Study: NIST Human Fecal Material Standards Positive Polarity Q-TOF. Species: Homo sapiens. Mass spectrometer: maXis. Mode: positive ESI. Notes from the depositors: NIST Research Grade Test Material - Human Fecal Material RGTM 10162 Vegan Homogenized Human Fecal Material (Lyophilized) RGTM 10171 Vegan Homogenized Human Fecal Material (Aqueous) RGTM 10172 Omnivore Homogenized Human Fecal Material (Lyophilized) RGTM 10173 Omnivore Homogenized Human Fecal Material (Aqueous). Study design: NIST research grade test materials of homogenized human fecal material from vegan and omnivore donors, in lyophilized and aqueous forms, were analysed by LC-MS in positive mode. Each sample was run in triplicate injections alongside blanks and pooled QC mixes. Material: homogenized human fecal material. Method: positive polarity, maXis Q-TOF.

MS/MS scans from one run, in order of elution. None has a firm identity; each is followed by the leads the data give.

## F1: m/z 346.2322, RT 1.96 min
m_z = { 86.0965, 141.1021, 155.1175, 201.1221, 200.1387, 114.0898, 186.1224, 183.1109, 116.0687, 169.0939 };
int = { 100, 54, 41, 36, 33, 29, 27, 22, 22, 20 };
ion = ["C5H12N+", "C7H13N2O+", "C8H15N2O+", "C9H17N2O3+", "C9H18N3O2+", "C6H12NO+", "C8H16N3O2+", "C9H15N2O2+", "", ""]
Identity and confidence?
Likely formula C16H31N3O5 ([M+H]+, ion C16H32N3O5+).

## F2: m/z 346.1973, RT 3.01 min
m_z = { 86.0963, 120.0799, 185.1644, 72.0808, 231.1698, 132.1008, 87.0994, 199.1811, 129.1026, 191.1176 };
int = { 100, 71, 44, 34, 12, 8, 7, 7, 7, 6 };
ion = ["C5H12N+", "", "C10H21N2O+", "C4H10N+", "C11H23N2O3+", "C6H14NO2+", "", "", "C6H13N2O+", ""]
Which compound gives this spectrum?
Likely formula C15H27N3O6 ([M+H]+, ion C15H28N3O6+).

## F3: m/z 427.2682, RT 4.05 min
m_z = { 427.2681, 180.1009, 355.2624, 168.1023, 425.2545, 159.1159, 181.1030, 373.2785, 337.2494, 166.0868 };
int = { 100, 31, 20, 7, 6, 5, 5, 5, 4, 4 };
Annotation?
Small ions: 168.1023 C9H14NO2+, 159.1159 C12H15+.

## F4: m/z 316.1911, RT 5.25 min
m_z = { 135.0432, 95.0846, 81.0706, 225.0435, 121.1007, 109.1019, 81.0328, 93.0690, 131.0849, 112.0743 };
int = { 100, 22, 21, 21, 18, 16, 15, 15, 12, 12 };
ion = ["C8H7O2+", "C7H11+", "C6H9+", "", "C9H13+", "", "C5H5O+", "C7H9+", "C10H11+", "C6H10NO+ (*C(=O)N1CCCCC1)"]
Best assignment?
Likely piperettine, O=C(CCCCC=Cc1ccc2c(c1)OCO2)N1CCCCC1 (C19H25NO3, [M+H]+).
Structure candidates for C19H25NO3 [M+H]+, most likely first: piperettine, O=C(CCCCC=Cc1ccc2c(c1)OCO2)N1CCCCC1: 76%; not listed: 24%

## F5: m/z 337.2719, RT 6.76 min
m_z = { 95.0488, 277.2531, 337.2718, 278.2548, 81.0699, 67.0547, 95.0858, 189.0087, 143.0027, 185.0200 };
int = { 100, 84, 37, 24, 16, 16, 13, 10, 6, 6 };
ion = ["C6H7O+", "C19H33O+ (C2H4O2 lost)", "C21H37O3+ precursor", "", "C6H9+", "C5H7+", "C7H11+", "", "", ""]
What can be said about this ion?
Likely formula C21H36O3 ([M+H]+, ion C21H37O3+).
Structure candidates for C21H36O3 [M+H]+, most likely first: CCCCCCCCCCCCCCc1ccc(CC(=O)OC)o1 (in silico): 20%; [(16E)-4-oxononadeca-16,18-dienyl] acetate, C=CC=CCCCCCCCCCCCC(=O)CCCOC(C)=O: 5%; not listed: 75%
